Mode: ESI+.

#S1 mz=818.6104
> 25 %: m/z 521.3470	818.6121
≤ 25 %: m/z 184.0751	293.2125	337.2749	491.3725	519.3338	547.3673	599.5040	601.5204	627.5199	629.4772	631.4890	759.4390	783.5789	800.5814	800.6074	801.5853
Mass differences fit NH3 to 801.5853, H2O + NH3 to 783.5789. Retention 342 s.

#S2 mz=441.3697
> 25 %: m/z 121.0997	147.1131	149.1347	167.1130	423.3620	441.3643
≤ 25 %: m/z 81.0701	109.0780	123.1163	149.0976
Ion formula probably C30H49O2+. This scan alone may not settle the call. Retention 297 s.

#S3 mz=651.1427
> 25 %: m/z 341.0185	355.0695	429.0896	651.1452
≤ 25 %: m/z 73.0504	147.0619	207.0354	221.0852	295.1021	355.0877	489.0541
Likely siloxane background ion. Retention 288 s.

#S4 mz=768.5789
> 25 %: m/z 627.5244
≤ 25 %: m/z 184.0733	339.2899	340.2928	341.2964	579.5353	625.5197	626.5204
Ion formula probably C44H81NO7P+. What was isolated is the M+2 isotope of that ion. Retention 384 s.

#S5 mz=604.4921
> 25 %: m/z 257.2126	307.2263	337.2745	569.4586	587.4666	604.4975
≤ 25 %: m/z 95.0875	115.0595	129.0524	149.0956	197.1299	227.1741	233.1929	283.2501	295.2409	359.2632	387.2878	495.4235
Likely formula C37H62O5 ([M+NH4]+, ion C37H66NO5+). Likely class: Glycerolipids. Retention 395 s.
Fragment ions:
604.4975 C37H66NO5+ (precursor)
587.4666 C37H63O5+
569.4586 C37H61O4+
495.4235 C34H55O2+
337.2745 C21H37O3+
307.2263 C19H31O3+
257.2126 C15H29O3+
149.0956 C10H13O+

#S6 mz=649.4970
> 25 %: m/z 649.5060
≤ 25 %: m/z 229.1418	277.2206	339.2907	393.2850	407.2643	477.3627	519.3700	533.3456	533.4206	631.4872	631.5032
Ion formula probably C37H70NaO7+. Retention 361 s.
Fragment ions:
649.5060 C37H70NaO7+ (precursor)
533.4206 C31H58NaO5+
519.3700 C29H52NaO6+
393.2850 C20H41O7+
339.2907 C21H39O3+
229.1418 C10H22NaO4+

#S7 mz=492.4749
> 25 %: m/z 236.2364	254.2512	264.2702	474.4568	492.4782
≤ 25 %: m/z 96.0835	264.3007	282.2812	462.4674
Ion formula probably C32H62NO2+. This scan alone may not settle the call. Retention 372 s.
Fragment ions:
492.4782 C32H62NO2+ (precursor)
462.4674 C31H60NO+
282.2812 C18H36NO+
264.2702 C18H34N+

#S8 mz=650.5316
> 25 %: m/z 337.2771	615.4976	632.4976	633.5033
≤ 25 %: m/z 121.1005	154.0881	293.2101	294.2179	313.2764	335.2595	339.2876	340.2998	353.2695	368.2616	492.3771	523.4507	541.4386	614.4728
Ion formula probably C39H72NO6+. Likely class: Glycerolipids. Retention 308 s.
Fragment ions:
615.4976 C39H67O5+
523.4507 C36H59O2+
353.2695 C21H37O4+
340.2998 C24H38N+
337.2771 C24H35N+•
335.2595 C21H35O3+

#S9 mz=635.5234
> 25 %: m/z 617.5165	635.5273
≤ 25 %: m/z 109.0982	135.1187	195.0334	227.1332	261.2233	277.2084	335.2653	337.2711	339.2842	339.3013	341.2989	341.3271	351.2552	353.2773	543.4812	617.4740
Ion formula probably C39H71O6+. Retention 337 s.
Fragment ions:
635.5273 C39H71O6+ (precursor)
617.5165 C39H69O5+
543.4812 C36H63O3+
351.2552 C21H35O4+

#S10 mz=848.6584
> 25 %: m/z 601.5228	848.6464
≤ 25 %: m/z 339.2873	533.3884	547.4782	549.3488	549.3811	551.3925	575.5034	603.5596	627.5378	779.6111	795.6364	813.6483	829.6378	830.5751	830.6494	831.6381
Mass differences fit NH3 to 831.6381, H2O to 830.6494. Retention 379 s.

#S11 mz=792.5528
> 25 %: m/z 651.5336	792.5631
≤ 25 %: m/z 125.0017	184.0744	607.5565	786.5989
Ion formula C45H79NO8P+; adduct and structure open. Retention 406 s.

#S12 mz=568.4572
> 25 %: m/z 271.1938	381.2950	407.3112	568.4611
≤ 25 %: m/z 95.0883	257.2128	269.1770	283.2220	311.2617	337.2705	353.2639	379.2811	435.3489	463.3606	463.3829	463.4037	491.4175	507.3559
Ion formula probably C33H62NO6+. Likely class: Glycerolipids. This scan alone may not settle the call. Retention 380 s.
Fragment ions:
568.4611 C33H62NO6+ (precursor)
463.4037 C29H53NO3+•
463.3829 C32H49NO+•
435.3489 C27H47O4+
311.2617 C22H33N+•
271.1938 C18H25NO+•
269.1770 C15H25O4+
257.2128 C15H29O3+

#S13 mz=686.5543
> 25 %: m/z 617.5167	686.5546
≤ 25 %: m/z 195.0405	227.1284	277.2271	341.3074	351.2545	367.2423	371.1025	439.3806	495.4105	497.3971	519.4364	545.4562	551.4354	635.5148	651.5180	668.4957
Mass differences fit H2O + NH3 to 651.5180. Retention 340 s.

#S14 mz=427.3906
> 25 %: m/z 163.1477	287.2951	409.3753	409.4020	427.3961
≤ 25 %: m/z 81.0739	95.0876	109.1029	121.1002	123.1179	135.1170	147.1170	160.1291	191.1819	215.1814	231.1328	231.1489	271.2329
Fragments with one fitting formula: 163.1477 C12H19+, 147.1170 C11H15+, 135.1170 C10H15+, 123.1179 C9H15+. Retention 400 s.

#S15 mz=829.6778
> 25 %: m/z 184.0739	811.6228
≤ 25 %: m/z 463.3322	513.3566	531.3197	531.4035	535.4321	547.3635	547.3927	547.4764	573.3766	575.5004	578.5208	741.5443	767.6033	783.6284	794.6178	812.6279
Ion formula probably C47H94N2O7P+. Retention 422 s.

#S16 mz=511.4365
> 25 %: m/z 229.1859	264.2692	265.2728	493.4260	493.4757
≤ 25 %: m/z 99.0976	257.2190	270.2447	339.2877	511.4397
Ion formula probably C31H59O5+. This scan alone may not settle the call. Much of the strong signal is not assigned to this ion. Retention 373 s.

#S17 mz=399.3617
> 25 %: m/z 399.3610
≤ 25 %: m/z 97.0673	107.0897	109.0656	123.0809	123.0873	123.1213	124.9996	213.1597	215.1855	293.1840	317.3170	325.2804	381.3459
Ion formula probably C28H47O+. The call may need more than this one scan. Retention 367 s.

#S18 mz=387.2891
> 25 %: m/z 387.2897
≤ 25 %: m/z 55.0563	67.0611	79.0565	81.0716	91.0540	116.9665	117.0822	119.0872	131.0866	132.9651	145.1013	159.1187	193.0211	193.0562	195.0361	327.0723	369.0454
Ion formula probably C25H39O3+. This scan alone may not settle the call. Retention 302 s.

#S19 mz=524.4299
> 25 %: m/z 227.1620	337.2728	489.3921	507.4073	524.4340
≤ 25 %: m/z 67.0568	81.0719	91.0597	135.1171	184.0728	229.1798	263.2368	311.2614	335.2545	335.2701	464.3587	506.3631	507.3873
Mass differences fit NH3 to 507.4073. Fragments with one fitting formula: 135.1171 C10H15+. Retention 315 s.

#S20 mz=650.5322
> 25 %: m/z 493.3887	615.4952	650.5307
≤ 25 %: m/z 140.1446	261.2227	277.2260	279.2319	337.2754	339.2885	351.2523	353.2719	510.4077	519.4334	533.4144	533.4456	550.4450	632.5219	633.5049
Tentative formulas, best first: C34H72N3O8+ (86% of fragment height). Retention 354 s.

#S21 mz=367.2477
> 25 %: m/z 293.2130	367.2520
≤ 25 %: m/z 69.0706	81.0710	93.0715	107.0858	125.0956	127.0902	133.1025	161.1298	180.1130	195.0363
Fragments with one fitting formula: 107.0858 C8H11+, 81.0710 C6H9+. Retention 312 s.

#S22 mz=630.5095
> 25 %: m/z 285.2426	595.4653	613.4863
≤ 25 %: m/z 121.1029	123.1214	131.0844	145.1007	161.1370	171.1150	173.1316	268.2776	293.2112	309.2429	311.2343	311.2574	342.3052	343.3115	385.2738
Ion formula probably C39H68NO5+. Retention 414 s.
Fragment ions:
613.4863 C39H65O5+
385.2738 C25H37O3+
311.2574 C19H35O3+
309.2429 C19H33O3+
293.2112 C18H29O3+
285.2426 C17H33O3+
145.1007 C11H13+

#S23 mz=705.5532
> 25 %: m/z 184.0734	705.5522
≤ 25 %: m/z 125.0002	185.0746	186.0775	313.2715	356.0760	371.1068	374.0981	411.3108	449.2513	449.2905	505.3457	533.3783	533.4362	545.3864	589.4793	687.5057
Likely formula C38H77N2O7P ([M+H]+, ion C38H78N2O7P+). Retention 313 s.
Fragment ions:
705.5522 C38H78N2O7P+ (precursor)
184.0734 C5H15NO4P+
125.0002 C2H6O4P+

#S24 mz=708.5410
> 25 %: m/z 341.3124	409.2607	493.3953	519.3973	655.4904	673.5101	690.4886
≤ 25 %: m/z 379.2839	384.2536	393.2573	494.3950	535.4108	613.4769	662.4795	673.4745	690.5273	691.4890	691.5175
Mass differences fit NH3 to 691.5175, H2O + NH3 to 673.5101. Retention 304 s.

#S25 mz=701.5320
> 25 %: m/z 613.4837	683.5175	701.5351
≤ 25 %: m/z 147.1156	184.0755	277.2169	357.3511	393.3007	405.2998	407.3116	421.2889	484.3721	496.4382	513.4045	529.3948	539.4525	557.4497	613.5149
Ion formula probably C43H73O7+. This scan alone may not settle the call. Retention 386 s.

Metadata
Study organism: Homo sapiens/Rattus norvegicus
Study design: Plasma from obese breast cancer survivors in a clinical weight loss study (low carbohydrate or low fat diet) was profiled by LC-MS, alongside rat plasma and mammary fat pad tissue from a parallel weight loss model.
Run details: method: QTOF positive mode
Title: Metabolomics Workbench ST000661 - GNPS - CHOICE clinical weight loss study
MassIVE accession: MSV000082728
